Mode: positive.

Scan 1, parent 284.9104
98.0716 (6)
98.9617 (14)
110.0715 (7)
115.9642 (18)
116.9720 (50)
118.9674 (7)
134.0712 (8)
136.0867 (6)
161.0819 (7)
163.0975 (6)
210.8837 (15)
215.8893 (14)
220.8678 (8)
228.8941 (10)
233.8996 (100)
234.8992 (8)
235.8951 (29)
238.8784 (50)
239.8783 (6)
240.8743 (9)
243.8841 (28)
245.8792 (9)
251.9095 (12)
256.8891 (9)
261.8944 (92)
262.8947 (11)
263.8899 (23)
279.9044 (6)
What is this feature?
Likely inorganic or metal-containing ion. tR 8.1 min.

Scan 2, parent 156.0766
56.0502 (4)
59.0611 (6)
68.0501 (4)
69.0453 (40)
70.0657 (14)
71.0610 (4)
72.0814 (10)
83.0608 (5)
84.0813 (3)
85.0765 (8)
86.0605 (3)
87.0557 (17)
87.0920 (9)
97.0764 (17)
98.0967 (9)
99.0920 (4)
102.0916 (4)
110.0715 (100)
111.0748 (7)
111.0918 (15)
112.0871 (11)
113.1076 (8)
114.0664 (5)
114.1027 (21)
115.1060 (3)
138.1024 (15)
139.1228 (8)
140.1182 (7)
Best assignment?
Tentatively histidine, NC(Cc1c[nH]cn1)C(=O)O (C6H9N3O2, [M+H]+). tR 8.2 min.
Possible structures for C6H9N3O2 [M+H]+ (probability): histidine, NC(Cc1c[nH]cn1)C(=O)O 0.63; none of these 0.37
Peaks: 56.0502 C3H6N+; 59.0611 C2H7N2+ (C4H3NO2 lost); 69.0453 C3H5N2+ (C3H5NO2 lost); 70.0657 C4H8N+ (C2H2N2O2 lost); 71.0610 C3H7N2+ (C3H3NO2 lost); 72.0814 C4H10N+ (C2N2O2 lost); 83.0608 C4H7N2+ (C2H3NO2 lost); 85.0765 C4H9N2+ (C2HNO2 lost); 87.0557 C3H7N2O+ (C3H3NO lost); 97.0764 C5H9N2+ (CHNO2 lost); 110.0715 C5H8N3+ (CH2O2 lost); 112.0871 C5H10N3+ (CO2 lost); 114.0664 C4H8N3O+ (C2H2O lost)

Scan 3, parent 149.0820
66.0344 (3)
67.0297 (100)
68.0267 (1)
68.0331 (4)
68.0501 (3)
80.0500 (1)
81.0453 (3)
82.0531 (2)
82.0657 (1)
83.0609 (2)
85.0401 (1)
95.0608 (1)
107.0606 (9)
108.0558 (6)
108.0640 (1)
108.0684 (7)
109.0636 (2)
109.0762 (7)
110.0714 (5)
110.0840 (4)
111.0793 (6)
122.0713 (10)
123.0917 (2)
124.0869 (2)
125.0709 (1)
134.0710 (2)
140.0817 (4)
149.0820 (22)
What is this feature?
Likely formula C7H8N4 ([M+H]+, ion C7H9N4+). tR 8.2 min.
Possible structures for C7H8N4 [M+H]+ (probability): (2,6-dimethylpyrimidin-4-yl)cyanamide, Cc1cc(NC#N)nc(C)n1 0.40; (4,6-Dimethylpyrimidin-2-yl)cyanamide, Cc1cc(C)nc(NC#N)n1 0.14; 5,7-dimethyl-[1,2,4]triazolo[1,5-a]pyrimidine, Cc1cc(C)n2ncnc2n1 0.10; none of these 0.36
Peaks: 67.0297 C3H3N2+ (C4H6N2 lost); 107.0606 C6H7N2+ (CH2N2 lost); 108.0558 C5H6N3+ (C2H3N lost); 109.0762 C6H9N2+ (CN2 lost); 110.0714 C5H8N3+ (C2HN lost); 122.0713 C6H8N3+ (HCN lost); 149.0820 precursor

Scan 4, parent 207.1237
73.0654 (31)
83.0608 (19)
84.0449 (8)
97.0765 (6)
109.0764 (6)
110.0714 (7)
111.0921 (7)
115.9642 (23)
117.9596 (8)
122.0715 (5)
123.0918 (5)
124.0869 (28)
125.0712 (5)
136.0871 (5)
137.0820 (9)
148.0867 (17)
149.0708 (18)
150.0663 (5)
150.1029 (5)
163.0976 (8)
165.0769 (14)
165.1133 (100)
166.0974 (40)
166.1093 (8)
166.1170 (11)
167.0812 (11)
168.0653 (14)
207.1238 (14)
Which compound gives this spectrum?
Ion formula probably C10H15N4O+. tR 8.2 min.
Peaks: 73.0654 C4H9O+; 83.0608 C4H7N2+; 84.0449 C4H6NO+; 97.0765 C5H9N2+; 109.0764 C6H9N2+ (C4H6N2O lost); 110.0714 C5H8N3+ (C5H7NO lost); 111.0921 C6H11N2+ (C4H4N2O lost); 122.0715 C6H8N3+ (C4H7NO lost); 123.0918 C7H11N2+ (C3H4N2O lost); 124.0869 C6H10N3+ (C4H5NO lost); 125.0712 C6H9N2O+ (C4H6N2 lost); 136.0871 C7H10N3+ (C3H5NO lost); 137.0820 C6H9N4+ (C4H6O lost); 148.0867 C8H10N3+ (C2H5NO lost); 149.0708 C8H9N2O+ (C2H6N2 lost); 150.0663 C7H8N3O+ (C3H7N lost); 150.1029 C8H12N3+ (C2H3NO lost); 163.0976 C8H11N4+ (C2H4O lost); 165.0769 C7H9N4O+ (C3H6 lost); 165.1133 C8H13N4+ (C2H2O lost); 166.0974 C8H12N3O+ (C2H3N lost); 207.1238 precursor

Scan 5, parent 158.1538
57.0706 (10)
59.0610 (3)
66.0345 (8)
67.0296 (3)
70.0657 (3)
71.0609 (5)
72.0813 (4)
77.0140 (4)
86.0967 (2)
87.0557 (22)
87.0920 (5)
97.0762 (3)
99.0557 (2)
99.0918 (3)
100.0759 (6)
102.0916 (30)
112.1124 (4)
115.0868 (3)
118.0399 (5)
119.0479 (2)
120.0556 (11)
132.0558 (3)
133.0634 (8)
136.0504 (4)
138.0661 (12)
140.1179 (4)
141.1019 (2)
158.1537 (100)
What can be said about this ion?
Likely formula C9H19NO ([M+H]+, ion C9H20NO+). tR 8.2 min.

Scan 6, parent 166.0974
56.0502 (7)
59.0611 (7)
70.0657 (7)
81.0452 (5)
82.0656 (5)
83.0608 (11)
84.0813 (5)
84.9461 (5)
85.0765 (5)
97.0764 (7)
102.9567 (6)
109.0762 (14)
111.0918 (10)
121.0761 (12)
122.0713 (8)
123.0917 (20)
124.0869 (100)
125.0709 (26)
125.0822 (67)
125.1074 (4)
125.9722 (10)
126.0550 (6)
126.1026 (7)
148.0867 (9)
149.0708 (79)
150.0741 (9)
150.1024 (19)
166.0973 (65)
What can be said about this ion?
Likely formula C8H11N3O ([M+H]+, ion C8H12N3O+). tR 8.2 min.
Peaks: 56.0502 C3H6N+; 59.0611 C2H7N2+; 70.0657 C4H8N+ (C4H4N2O lost); 81.0452 C4H5N2+ (C4H7NO lost); 82.0656 C5H8N+ (C3H4N2O lost); 83.0608 C4H7N2+ (C4H5NO lost); 84.0813 C5H10N+ (C3H2N2O lost); 85.0765 C4H9N2+ (C4H3NO lost); 97.0764 C5H9N2+ (C3H3NO lost); 109.0762 C6H9N2+ (C2H3NO lost); 111.0918 C6H11N2+ (C2HNO lost); 121.0761 C7H9N2+ (CH3NO lost); 122.0713 C6H8N3+ (C2H4O lost); 123.0917 C7H11N2+ (HNCO lost); 124.0869 C6H10N3+ (C2H2O lost); 125.0709 C6H9N2O+ (C2H3N lost); 148.0867 C8H10N3+ (H2O lost); 149.0708 C8H9N2O+ (NH3 lost); 166.0973 precursor

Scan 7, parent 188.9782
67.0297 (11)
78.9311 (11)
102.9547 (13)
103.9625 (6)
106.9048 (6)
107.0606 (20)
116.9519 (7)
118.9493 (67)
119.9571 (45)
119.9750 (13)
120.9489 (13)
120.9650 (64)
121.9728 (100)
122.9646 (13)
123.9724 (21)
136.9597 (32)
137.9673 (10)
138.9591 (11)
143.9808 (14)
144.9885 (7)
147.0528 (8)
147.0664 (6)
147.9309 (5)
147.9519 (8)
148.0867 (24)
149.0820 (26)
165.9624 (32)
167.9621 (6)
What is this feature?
Likely inorganic or metal-containing ion. tR 8.2 min.

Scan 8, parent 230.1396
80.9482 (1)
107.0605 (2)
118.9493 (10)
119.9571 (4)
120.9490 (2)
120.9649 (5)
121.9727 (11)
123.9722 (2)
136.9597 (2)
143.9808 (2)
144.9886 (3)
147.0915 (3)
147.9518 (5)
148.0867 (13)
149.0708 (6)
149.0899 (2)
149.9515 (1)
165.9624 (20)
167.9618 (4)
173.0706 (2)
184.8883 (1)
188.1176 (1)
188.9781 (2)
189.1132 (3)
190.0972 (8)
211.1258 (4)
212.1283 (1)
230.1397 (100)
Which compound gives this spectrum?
Ion formula C12H16N5+; adduct and structure open. A better scan would help confirm this. tR 8.2 min.

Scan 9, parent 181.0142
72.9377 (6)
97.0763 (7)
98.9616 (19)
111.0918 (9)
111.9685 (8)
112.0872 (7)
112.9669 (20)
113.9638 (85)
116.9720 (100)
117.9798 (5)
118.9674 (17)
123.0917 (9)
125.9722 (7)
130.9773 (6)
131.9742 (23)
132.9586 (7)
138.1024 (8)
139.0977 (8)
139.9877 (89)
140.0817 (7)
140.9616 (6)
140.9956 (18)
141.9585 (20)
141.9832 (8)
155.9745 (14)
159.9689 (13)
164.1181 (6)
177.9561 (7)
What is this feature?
Likely inorganic or metal-containing ion. tR 8.2 min.

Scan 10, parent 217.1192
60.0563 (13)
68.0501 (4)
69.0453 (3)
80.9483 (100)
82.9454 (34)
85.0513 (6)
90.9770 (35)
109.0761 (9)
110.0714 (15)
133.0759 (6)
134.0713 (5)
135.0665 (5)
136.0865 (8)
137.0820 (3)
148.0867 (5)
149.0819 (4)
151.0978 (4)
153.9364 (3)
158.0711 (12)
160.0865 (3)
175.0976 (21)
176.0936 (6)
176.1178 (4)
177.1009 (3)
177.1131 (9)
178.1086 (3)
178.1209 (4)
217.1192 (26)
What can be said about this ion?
Ion formula probably C10H13N6+. A better scan would help confirm this. Much of the strong signal is not assigned to this ion. tR 8.3 min.

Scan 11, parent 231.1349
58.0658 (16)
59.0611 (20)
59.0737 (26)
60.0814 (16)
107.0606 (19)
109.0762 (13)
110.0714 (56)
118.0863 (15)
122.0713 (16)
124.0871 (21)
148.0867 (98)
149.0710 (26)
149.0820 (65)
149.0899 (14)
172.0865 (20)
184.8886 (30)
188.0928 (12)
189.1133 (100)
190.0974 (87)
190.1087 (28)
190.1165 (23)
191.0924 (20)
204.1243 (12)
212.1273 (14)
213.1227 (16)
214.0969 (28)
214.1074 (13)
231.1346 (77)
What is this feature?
Ion formula probably C11H15N6+. tR 8.3 min.
Peaks: 58.0658 C3H8N+; 59.0611 C2H7N2+; 60.0814 C3H10N+; 107.0606 C6H7N2+; 109.0762 C6H9N2+; 110.0714 C5H8N3+; 122.0713 C6H8N3+; 124.0871 C6H10N3+; 148.0867 C8H10N3+ (C3H5N3 lost); 149.0820 C7H9N4+ (C4H6N2 lost); 172.0865 C10H10N3+ (CH5N3 lost); 188.0928 C9H10N5+ (C2H5N lost); 189.1133 C10H13N4+ (CH2N2 lost); 190.1087 C9H12N5+ (C2H3N lost); 204.1243 C10H14N5+ (HCN lost); 231.1346 precursor

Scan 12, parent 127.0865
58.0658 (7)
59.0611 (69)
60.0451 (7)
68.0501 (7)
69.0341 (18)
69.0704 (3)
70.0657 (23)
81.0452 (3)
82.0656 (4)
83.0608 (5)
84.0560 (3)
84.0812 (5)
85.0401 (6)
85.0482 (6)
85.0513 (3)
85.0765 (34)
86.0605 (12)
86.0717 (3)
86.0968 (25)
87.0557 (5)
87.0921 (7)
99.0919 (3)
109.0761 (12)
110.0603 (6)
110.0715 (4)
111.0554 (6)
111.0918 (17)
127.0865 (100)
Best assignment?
Likely formula C6H10N2O ([M+H]+, ion C6H11N2O+). tR 8.3 min.
Peaks: 58.0658 C3H8N+ (C3H3NO lost); 59.0611 C2H7N2+ (C4H4O lost); 60.0451 C2H6NO+ (C4H5N lost); 68.0501 C4H6N+ (C2H5NO lost); 69.0341 C4H5O+ (C2H6N2 lost); 69.0704 C5H9+ (CH2N2O lost); 70.0657 C4H8N+ (C2H3NO lost); 81.0452 C4H5N2+ (C2H6O lost); 82.0656 C5H8N+ (CH3NO lost); 83.0608 C4H7N2+ (C2H4O lost); 84.0812 C5H10N+ (HNCO lost); 85.0401 C3H5N2O+ (C3H6 lost); 85.0765 C4H9N2+ (C2H2O lost); 86.0605 C4H8NO+ (C2H3N lost); 87.0557 C3H7N2O+ (C3H4 lost); 99.0919 C5H11N2+ (CO lost); 109.0761 C6H9N2+ (H2O lost); 110.0603 C6H8NO+ (NH3 lost); 111.0554 C5H7N2O+ (CH4 lost); 127.0865 precursor

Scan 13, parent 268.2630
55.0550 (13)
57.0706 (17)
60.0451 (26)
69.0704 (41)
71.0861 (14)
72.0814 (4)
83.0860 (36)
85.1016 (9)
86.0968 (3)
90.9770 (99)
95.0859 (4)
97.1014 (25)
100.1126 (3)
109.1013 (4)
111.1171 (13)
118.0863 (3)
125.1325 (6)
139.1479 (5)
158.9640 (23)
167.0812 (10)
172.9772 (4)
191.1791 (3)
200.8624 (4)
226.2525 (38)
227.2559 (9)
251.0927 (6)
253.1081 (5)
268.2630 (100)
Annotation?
Ion formula probably C17H34NO+. tR 8.3 min.
Possible structures for C17H33NO [M+H]+ (probability): N-[(E)-pentadec-2-enyl]acetamide, CCCCCCCCCCCCC=CCNC(C)=O 0.37; none of these 0.63
Peaks: 55.0550 C4H7+; 57.0706 C4H9+; 60.0451 C2H6NO+; 69.0704 C5H9+; 71.0861 C5H11+; 72.0814 C4H10N+; 83.0860 C6H11+; 85.1016 C6H13+; 95.0859 C7H11+; 97.1014 C7H13+; 111.1171 C8H15+; 125.1325 C9H17+; 139.1479 C10H19+; 226.2525 C15H32N+ (C2H2O lost); 268.2630 precursor

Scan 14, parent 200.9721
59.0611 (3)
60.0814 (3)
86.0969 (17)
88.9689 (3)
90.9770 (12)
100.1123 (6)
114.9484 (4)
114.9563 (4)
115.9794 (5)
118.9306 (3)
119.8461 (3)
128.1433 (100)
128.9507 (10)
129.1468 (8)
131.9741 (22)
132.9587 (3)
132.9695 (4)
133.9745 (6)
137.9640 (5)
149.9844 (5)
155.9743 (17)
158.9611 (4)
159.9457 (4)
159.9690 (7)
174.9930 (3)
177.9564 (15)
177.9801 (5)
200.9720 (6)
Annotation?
Likely inorganic or metal-containing ion. A better scan would help confirm this. tR 8.3 min.

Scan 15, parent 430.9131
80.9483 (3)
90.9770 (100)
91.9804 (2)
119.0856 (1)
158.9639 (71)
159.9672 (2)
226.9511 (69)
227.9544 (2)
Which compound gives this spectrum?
Likely salt cluster ion: C6H6O12Na7+. tR 8.3 min.

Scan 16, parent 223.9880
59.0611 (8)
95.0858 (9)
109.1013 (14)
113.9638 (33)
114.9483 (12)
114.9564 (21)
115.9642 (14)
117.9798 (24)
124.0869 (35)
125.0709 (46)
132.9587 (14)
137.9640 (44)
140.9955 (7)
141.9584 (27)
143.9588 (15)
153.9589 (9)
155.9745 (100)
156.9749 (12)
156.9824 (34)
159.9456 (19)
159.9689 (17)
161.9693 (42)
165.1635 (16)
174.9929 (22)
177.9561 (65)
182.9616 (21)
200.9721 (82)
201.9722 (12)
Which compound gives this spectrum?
Likely inorganic or metal-containing ion. tR 8.3 min.

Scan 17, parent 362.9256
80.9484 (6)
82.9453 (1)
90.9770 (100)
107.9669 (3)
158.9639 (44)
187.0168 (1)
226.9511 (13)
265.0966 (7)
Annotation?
Likely salt cluster ion: C5H5O10Na6+. tR 8.3 min.

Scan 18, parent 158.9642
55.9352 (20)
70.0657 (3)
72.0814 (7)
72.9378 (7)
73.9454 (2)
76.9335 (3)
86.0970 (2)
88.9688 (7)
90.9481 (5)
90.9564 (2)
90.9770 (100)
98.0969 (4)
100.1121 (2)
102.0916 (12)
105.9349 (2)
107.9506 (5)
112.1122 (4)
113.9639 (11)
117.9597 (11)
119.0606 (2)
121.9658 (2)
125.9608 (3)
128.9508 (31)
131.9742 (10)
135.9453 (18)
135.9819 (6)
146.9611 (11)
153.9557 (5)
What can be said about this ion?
Likely inorganic or metal-containing ion. tR 8.3 min.

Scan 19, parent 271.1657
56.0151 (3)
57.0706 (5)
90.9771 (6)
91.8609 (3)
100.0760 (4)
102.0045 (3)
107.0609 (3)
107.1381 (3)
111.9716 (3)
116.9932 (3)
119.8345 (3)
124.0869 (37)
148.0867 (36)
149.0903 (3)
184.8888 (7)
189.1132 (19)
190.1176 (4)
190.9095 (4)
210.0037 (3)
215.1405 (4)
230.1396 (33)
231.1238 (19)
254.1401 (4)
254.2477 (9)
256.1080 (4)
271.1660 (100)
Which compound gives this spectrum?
Ion formula probably C14H19N6+. This ion alone may not settle the call. tR 8.3 min.
Peaks: 57.0706 C4H9+; 107.0609 C6H7N2+; 124.0869 C6H10N3+; 148.0867 C8H10N3+; 189.1132 C10H13N4+ (C4H6N2 lost); 230.1396 C12H16N5+ (C2H3N lost); 254.1401 C14H16N5+ (NH3 lost); 271.1660 precursor

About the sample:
Organism: Homo sapiens
Acquired on: Q Exactive
Sample metadata: material: blood plasma
Dataset: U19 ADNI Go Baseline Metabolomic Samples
